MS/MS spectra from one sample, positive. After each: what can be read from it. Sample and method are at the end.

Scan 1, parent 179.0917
vs (70-100%) at m/z 73.0287 [C3H5O2+].
s (30-70%) at m/z 111.9685.
m (10-30%) at m/z 89.0597 [C4H9O2+ (loss of C3H6O3)].
w (0-10%) at m/z 139.9636; 157.9740; 129.9792; 174.9852; 74.0320; 85.0286; 87.0441; 70.9421; 132.9697.
-> Tentatively 2-[2-(2-hydroxyethoxy)ethoxy]ethyl formate, O=COCCOCCOCCO (C7H14O5, [M+H]+). Retention 0.1 min.
Possible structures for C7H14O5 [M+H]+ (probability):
  2-[2-(2-hydroxyethoxy)ethoxy]ethyl formate, O=COCCOCCOCCO 0.50
  not listed 0.50

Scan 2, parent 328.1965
vs (70-100%) at m/z 89.0597 [C4H9O2+].
s (30-70%) at m/z 133.0862 [C6H13O3+]; 73.0287 [C3H5O2+]; 283.1753 [C12H27O7+ (loss of CH3NO)].
m (10-30%) at m/z 177.1126 [C8H17O4+].
w (0-10%) at m/z 311.1703 [C13H27O8+ (loss of NH3)]; 87.0441 [C4H7O2+]; 279.2205; 111.1418; 118.0089; 95.0097; 235.0015; 97.8861; 74.9589; 95.9715.
-> [M+NH4]+ of C13H26O8; a weak lead is O=COCCOCCOCCOCCOCCOCCO or something close to it. Retention 0.1 min.
Possible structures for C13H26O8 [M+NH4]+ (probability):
  O=COCCOCCOCCOCCOCCOCCO 0.43
  not listed 0.57

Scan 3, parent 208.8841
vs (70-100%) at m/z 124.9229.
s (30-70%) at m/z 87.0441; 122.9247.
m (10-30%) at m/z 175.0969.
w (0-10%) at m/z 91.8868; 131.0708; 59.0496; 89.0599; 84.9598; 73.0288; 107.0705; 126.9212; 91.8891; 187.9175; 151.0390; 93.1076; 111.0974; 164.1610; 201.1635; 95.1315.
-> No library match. Formula: undetermined. Retention 0.6 min.

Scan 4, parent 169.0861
vs (70-100%) at m/z 109.0649 [C7H9O+ (loss of C2H4O2)]; 111.0442 [C6H7O2+ (loss of C3H6O)].
s (30-70%) at m/z 89.0597 [C4H9O2+ (loss of C5H4O)]; 123.0806 [C8H11O+ (loss of CH2O2)]; 81.0700 [C6H9+ (loss of C3H4O3)]; 169.0859 [precursor]; 127.0756 [C7H11O2+ (loss of C2H2O)]; 151.0965.
m (10-30%) at m/z 146.0300; 88.9526; 128.0196; 151.0754 [C9H11O2+ (loss of H2O)]; 85.0648 [C5H9O+ (loss of C4H4O2)]; 69.0338 [C4H5O+]; 147.9452; 129.9349; 89.0710; 125.1075.
w (0-10%) at m/z 110.0087; 133.0862; 99.0806 [C6H11O+ (loss of C3H2O2)]; 107.0857 [C8H11+ (loss of CH2O3)].
-> C9H13O3+; most likely C9H12O3 as [M+H]+. No structure assigned. Retention 0.7 min.

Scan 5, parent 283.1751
vs (70-100%) at m/z 89.0597 [C4H9O2+ from *CCOCCO].
s (30-70%) at m/z 133.0861 [C6H13O3+ from *CCOCCOCCO].
m (10-30%) at m/z 239.1488 [C10H23O6+ (loss of C2H4O)]; 73.0287 [C3H5O2+]; 80.9480.
w (0-10%) at m/z 87.0442 [C4H7O2+]; 103.1249; 81.0700 [C6H9+]; 91.8888; 265.7639; 55.9915; 103.0560; 58.0169; 81.9844.
-> Likely Hexaethylene glycol, OCCOCCOCCOCCOCCOCCO (C12H26O7, [M+H]+). Likely class: Organooxygen compounds. Retention 1.8 min.
Possible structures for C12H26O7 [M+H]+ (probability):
  Hexaethylene glycol, OCCOCCOCCOCCOCCOCCO 0.85
  not listed 0.15

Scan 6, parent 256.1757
vs (70-100%) at m/z 89.0597 [C4H9O2+ from *CCOCCO].
s (30-70%) at m/z 133.0863 [C6H13O3+ from *CCOCCOCCO]; 239.1489 [C10H23O6+ (loss of NH3)].
m (10-30%) at m/z 137.0966 [C9H13O+]; 240.1526; 177.1127 [C8H17O4+ from *CCOCCOCCOCCO]; 80.9481; 151.0971 [C6H15O4+ from *OCCOCCOCCO].
w (0-10%) at m/z 138.0999; 177.9948; 97.9577; 122.1645; 248.2790; 218.7999; 233.2056; 120.9874; 78.9791.
-> Likely pentaethylene glycol, OCCOCCOCCOCCOCCO (C10H22O6, [M+NH4]+). Retention 3.6 min.
Possible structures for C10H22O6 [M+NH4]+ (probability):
  pentaethylene glycol, OCCOCCOCCOCCOCCO 0.87
  not listed 0.13

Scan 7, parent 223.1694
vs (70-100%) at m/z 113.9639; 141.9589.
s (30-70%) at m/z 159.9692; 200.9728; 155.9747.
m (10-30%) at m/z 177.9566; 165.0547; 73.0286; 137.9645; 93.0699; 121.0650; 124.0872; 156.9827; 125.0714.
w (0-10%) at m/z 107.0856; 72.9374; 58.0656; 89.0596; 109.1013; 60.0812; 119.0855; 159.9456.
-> Best ion formula, uncertain: C14H23O2+. Much of the strong signal is not assigned to this ion. Retention 5.0 min.

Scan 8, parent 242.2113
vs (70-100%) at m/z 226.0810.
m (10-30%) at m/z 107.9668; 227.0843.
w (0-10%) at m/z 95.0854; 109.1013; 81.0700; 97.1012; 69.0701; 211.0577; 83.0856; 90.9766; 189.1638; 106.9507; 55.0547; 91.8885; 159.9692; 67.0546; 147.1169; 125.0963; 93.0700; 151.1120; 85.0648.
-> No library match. Formula: undetermined. By mass alone: 109.1013 C8H13+, 97.1012 C7H13+, 95.0854 C7H11+, 81.0700 C6H9+. Retention 5.6 min.

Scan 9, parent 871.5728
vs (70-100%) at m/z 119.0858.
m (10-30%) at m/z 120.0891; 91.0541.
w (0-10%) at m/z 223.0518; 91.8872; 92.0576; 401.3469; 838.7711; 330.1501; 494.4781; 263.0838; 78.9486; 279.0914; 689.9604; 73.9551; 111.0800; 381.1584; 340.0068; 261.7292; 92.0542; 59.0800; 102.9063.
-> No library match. Formula: undetermined. By mass alone: 119.0858 C9H11+, 91.0541 C7H7+. Possible markers: 91.0541 (benzyl or tropylium). Retention 8.6 min.

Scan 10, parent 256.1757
vs (70-100%) at m/z 89.0597 [C4H9O2+ from *CCOCCO]; 133.0861 [C6H13O3+ from *CCOCCOCCO].
s (30-70%) at m/z 239.1485 [C10H23O6+ (loss of NH3)].
w (0-10%) at m/z 167.0858; 122.9772; 245.2220; 113.9249; 192.7783; 223.8581; 139.8535; 98.0734; 217.7637.
-> Likely pentaethylene glycol, OCCOCCOCCOCCOCCO (C10H22O6, [M+NH4]+). Retention 9.9 min.
Possible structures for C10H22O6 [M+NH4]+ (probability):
  pentaethylene glycol, OCCOCCOCCOCCOCCO 0.88
  not listed 0.12

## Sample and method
Instrument: Q Exactive
Study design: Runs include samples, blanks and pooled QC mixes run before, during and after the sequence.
Data set: Laboratory UC Berkeley Metabolomics
